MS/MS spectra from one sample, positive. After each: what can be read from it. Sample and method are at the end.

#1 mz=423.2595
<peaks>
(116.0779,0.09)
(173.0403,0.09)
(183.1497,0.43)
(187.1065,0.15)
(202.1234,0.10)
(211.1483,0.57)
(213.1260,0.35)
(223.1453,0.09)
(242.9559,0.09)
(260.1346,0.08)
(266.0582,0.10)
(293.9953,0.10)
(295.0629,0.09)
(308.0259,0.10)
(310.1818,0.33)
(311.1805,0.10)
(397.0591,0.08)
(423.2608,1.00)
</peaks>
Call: C21H35N4O5+; most likely C21H34N4O5 as [M+H]+. No structure assigned. Class: Polypeptides. This scan alone may not settle the call. RT 1.9 min.
Ranked candidates for C21H34N4O5 [M+H]+: CC(C)CC(N)C(=O)N1CCCC1C(=O)N1CCCC1C(=O)N1CCCC1C(=O)O (in silico) 0.09; CCC(C)C(N)C(=O)N1CCCC1C(=O)N1CCCC1C(=O)N1CCCC1C(=O)O (in silico) 0.08; none of these 0.83
Peak formulas, by exact mass: 183.1497 = C10H19N2O+; 187.1065 = C8H15N2O3+; 202.1234 = C13H16NO+; 211.1483 = C16H19+; 223.1453 = C12H19N2O2+; 310.1818 = C20H24NO2+; 423.2608 = precursor

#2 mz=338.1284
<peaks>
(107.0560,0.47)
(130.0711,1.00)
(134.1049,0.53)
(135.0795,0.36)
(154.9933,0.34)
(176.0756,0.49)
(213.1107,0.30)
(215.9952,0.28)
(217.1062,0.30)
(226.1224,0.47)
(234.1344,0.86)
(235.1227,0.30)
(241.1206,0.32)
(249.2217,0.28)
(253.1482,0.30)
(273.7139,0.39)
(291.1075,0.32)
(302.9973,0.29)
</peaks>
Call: Precursor loses C6H10O5 to 176.0756. No formula scored well. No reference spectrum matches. RT 1.9 min.

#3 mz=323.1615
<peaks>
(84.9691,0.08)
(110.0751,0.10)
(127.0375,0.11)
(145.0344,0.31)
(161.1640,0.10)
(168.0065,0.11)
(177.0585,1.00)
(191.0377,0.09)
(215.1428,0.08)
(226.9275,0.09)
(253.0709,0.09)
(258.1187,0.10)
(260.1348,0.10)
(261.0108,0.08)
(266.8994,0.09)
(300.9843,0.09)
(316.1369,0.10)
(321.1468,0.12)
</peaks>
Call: C16H23N2O5+; most likely C16H22N2O5 as [M+H]+. No structure assigned. This scan alone may not settle the call. RT 2.0 min.
Peak formulas, by exact mass: 215.1428 = C15H19O+

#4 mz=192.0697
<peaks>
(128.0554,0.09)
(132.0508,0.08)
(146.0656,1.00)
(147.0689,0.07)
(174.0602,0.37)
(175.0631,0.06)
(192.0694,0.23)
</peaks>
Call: Ion formula probably C7H14NO3S+. This scan alone may not settle the call. RT 2.1 min.

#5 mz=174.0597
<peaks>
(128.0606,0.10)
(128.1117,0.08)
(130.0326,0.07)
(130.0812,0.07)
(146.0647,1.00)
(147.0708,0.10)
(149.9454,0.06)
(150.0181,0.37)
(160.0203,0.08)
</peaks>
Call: Ion formula probably C7H12NO2S+. This scan alone may not settle the call. RT 2.1 min.
Peak formulas, by exact mass: 130.0326 = C5H8NOS+; 146.0647 = C6H12NOS+

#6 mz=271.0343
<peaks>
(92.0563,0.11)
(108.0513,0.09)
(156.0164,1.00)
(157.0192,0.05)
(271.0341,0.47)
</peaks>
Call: Ion formula C9H11N4O2S2+; adduct and structure open. This scan alone may not settle the call. Some main peaks are unassigned, so the spectrum may be mixed. RT 2.2 min.

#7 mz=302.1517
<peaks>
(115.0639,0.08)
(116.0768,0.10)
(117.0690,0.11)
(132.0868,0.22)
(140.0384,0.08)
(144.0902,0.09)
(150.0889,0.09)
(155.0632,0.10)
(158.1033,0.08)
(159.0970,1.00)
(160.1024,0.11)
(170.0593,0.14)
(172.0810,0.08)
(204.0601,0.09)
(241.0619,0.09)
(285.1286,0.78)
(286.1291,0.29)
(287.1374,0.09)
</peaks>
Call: Ion formula probably C16H20N3O3+. RT 2.3 min.

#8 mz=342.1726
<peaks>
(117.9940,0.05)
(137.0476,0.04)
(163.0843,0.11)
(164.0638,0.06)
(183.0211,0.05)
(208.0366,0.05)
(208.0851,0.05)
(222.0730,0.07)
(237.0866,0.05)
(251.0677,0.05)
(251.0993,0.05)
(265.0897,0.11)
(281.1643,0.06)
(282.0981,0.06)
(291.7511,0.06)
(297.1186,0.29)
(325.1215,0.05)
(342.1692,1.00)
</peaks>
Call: Ion formula C20H24NO4+; adduct and structure open. This scan alone may not settle the call. RT 2.4 min.

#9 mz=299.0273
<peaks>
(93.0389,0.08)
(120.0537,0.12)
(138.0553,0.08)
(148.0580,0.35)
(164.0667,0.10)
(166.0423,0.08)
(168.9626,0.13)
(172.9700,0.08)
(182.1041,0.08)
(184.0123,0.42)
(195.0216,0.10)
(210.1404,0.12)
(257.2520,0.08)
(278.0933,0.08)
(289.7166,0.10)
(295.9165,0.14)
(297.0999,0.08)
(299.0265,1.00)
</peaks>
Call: Ion formula probably C10H11N4O3S2+. This scan alone may not settle the call. RT 2.5 min.

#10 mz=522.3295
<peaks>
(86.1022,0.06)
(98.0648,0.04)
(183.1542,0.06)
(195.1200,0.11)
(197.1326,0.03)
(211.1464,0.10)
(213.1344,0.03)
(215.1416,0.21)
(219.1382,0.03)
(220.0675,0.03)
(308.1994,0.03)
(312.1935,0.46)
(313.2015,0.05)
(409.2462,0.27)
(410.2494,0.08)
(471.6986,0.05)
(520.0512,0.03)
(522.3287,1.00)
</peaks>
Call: C26H44N5O6+; most likely C26H43N5O6 as [M+H]+. No structure assigned. Class: Polypeptides. This scan alone may not settle the call. RT 2.5 min.
Ranked candidates for C26H43N5O6 [M+H]+: CCC(C)C(N)C(=O)N1CCCC1C(=O)N1CCCC1C(=O)N1CCCC1C(=O)NC(C(=O)O)C(C)C (in silico) 0.08; CC(C)CC(N)C(=O)N1CCCC1C(=O)N1CCCC1C(=O)N1CCCC1C(=O)NC(C(=O)O)C(C)C (in silico) 0.07; none of these 0.85
Peak formulas, by exact mass: 197.1326 = C15H17+; 213.1344 = C9H17N4O2+; 219.1382 = C14H19O2+; 220.0675 = C5H10N5O5+; 522.3287 = precursor

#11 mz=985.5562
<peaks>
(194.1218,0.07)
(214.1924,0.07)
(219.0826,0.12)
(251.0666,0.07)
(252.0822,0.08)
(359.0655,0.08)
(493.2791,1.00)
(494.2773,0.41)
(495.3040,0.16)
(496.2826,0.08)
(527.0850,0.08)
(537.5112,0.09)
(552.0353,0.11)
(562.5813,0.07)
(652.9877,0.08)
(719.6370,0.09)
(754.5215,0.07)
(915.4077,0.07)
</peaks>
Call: Ion formula probably C56H73N8O8+. Another ion of the same compound would help confirm this. RT 2.5 min.
Peak formulas, by exact mass: 214.1924 = C11H24N3O+

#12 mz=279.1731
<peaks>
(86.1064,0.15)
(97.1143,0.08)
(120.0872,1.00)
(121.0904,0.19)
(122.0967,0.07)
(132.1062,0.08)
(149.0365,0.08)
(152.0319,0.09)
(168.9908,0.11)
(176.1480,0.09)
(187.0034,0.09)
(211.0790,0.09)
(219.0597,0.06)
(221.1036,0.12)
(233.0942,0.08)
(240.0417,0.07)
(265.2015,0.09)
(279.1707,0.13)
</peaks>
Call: Ion formula C15H23N2O3+; adduct and structure open. This scan alone may not settle the call. Some main peaks are unassigned, so the spectrum may be mixed. RT 2.5 min.

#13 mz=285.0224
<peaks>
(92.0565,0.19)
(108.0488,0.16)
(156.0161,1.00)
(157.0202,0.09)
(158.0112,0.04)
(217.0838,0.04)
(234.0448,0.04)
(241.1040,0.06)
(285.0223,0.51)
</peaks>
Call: Ion formula probably C10H10ClN4O2S+. Some main peaks are unassigned, so the spectrum may be mixed. RT 2.5 min.

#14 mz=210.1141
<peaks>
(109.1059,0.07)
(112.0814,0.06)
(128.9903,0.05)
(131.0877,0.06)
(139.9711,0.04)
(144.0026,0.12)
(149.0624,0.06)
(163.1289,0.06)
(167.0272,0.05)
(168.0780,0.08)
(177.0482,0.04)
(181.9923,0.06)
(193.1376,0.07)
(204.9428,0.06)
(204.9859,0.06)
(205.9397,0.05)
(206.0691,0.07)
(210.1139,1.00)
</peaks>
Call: Ion formula probably C11H16NO3+. This scan alone may not settle the call. RT 2.7 min.

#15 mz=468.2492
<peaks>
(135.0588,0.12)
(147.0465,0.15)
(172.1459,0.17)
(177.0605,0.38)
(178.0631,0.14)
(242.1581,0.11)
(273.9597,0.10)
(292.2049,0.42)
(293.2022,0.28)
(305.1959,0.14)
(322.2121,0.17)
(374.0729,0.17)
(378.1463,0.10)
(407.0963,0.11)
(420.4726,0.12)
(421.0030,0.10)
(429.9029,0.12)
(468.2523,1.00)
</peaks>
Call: C26H34N3O5+; most likely C26H33N3O5 as [M+H]+. No structure assigned. This scan alone may not settle the call. RT 2.8 min.
Ranked candidates for C26H33N3O5 [M+H]+: COc1cc(C=CC(=O)NCCCCNCCCNC(=O)C=Cc2ccc(O)cc2)ccc1O 0.20; COc1cc(C=CC(=O)N(CCCN)CCCCNC(=O)C=Cc2ccc(O)cc2)ccc1O 0.09; COc1cc(C=CC(=O)N(CCCCN)CCCNC(=O)C=Cc2ccc(O)cc2)ccc1O 0.06; COc1cc(C=CC(=O)NCCCCN(CCCN)C(=O)C=Cc2ccc(O)cc2)ccc1O 0.06; COc1cc(C=CC(=O)NCCCCNCCCNC(=O)C=Cc2cccc(O)c2)ccc1O (in silico) 0.03; none of these 0.56
Peak formulas, by exact mass: 292.2049 = C21H26N+; 293.2022 = C20H25N2+; 322.2121 = C17H28N3O3+; 468.2523 = precursor

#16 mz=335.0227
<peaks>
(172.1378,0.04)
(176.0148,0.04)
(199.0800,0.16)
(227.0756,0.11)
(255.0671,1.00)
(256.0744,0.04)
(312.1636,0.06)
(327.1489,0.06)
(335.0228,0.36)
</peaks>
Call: Ion formula probably C15H11O7S+. RT 2.8 min.
Peak formulas, by exact mass: 255.0671 = C15H11O4+; 335.0228 = precursor

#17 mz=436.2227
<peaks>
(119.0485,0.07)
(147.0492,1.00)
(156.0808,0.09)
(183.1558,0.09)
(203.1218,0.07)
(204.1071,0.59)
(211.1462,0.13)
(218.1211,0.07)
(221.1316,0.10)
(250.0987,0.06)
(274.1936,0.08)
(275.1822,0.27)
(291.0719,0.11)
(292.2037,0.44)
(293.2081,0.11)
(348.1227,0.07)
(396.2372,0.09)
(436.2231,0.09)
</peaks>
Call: Ion formula C25H30N3O4+; adduct and structure open. This scan alone may not settle the call. Some main peaks are unassigned, so the spectrum may be mixed. RT 2.8 min.

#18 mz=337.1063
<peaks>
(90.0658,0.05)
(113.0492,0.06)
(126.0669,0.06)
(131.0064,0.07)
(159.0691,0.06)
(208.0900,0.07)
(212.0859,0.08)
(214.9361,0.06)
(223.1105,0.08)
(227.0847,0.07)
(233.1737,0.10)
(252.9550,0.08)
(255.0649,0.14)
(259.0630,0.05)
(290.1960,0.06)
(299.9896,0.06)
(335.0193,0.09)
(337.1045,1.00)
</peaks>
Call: Ion formula C18H18NaO5+; adduct and structure open. Another ion of the same compound would help confirm this. RT 2.9 min.

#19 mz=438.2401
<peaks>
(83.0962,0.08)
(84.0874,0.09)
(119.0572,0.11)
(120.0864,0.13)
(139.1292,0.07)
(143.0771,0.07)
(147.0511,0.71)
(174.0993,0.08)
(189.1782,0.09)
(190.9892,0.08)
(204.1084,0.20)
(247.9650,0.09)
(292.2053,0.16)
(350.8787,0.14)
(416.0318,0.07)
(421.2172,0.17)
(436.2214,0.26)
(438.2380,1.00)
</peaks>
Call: Ion formula probably C25H32N3O4+. This scan alone may not settle the call. RT 2.9 min.

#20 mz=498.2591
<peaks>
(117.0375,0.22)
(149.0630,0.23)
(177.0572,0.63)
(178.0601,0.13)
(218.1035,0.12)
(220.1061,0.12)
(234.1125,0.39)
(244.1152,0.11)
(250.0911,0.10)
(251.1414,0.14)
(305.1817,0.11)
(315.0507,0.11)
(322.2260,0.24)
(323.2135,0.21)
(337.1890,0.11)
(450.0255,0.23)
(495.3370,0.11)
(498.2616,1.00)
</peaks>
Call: Ion formula C27H36N3O6+; adduct and structure open. This scan alone may not settle the call. RT 2.9 min.

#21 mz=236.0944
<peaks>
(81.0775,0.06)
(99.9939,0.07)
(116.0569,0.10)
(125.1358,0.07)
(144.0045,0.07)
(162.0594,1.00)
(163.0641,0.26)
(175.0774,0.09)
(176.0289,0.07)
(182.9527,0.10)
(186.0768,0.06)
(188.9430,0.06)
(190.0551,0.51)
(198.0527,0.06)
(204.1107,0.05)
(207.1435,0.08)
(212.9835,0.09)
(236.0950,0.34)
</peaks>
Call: Ion formula probably C9H18NO4S+. RT 2.9 min.
Ranked candidates for C9H17NO4S [M+H]+: ethyl 1-methylsulfonylpiperidine-4-carboxylate, CCOC(=O)C1CCN(S(C)(=O)=O)CC1 0.34; ethyl 1-methylsulfonylpiperidine-3-carboxylate, CCOC(=O)C1CCCN(S(C)(=O)=O)C1 0.06; none of these 0.60
Peak formulas, by exact mass: 162.0594 = C6H12NO2S+; 175.0774 = C8H15O2S+; 186.0768 = C8H12NO4+; 236.0950 = precursor

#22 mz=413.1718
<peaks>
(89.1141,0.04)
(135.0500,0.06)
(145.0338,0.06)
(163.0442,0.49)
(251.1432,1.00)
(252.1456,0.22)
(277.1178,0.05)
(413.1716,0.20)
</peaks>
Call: C22H25N2O6+; most likely C22H24N2O6 as [M+H]+. No structure assigned. Class: Cinnamic acids and derivatives. RT 2.9 min.
Ranked candidates for C22H24N2O6 [M+H]+: Dicaffeoylputrescine, O=C(C=Cc1ccc(O)c(O)c1)NCCCCNC(=O)C=Cc1ccc(O)c(O)c1 0.45; none of these 0.55
Peak formulas, by exact mass: 251.1432 = C18H19O+; 277.1178 = C14H17N2O4+; 413.1716 = precursor

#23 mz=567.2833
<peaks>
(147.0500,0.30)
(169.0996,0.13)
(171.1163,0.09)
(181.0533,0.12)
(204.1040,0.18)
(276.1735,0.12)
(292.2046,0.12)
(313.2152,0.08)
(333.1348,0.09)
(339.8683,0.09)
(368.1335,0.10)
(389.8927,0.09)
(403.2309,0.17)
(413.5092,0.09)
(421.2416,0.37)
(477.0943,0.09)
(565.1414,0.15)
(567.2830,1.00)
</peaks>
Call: Ion formula probably C30H39N4O7+. This scan alone may not settle the call. RT 2.9 min.
Peak formulas, by exact mass: 171.1163 = C13H15+; 276.1735 = C20H22N+; 292.2046 = C21H26N+; 313.2152 = C21H29O2+; 567.2830 = precursor

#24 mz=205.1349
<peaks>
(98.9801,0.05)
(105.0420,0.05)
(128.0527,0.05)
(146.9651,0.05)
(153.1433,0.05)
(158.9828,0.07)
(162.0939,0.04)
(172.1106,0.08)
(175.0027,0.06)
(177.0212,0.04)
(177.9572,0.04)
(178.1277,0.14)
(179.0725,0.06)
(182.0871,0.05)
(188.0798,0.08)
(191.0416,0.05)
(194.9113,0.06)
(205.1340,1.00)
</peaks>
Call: Ion formula probably C12H17N2O+. This scan alone may not settle the call. RT 3.0 min.

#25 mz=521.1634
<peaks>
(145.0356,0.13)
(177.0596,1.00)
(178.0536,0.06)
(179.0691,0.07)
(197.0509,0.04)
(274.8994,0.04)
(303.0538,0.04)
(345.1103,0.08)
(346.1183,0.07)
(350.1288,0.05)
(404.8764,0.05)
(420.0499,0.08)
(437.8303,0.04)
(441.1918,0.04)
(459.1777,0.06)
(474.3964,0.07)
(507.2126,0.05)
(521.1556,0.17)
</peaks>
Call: Ion formula probably C24H29N2O9S+. This scan alone may not settle the call. RT 3.1 min.
Peak formulas, by exact mass: 178.0536 = C6H12NO3S+; 179.0691 = C10H11O3+; 303.0538 = C12H15O7S+; 350.1288 = C14H24NO7S+; 459.1777 = C23H27N2O8+; 521.1556 = precursor

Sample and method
Sample origin: Homo sapiens
Instrument: impact
Preparation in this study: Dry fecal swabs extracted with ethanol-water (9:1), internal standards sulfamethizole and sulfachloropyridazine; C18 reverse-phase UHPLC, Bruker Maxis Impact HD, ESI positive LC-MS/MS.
Run details: material: feces; time: day 18; clinical group: healthy; extract: ethanol-water (9:1); method: C18 reverse phase, ESI positive, Maxis Impact HD
Data set: Malawi Legume Study
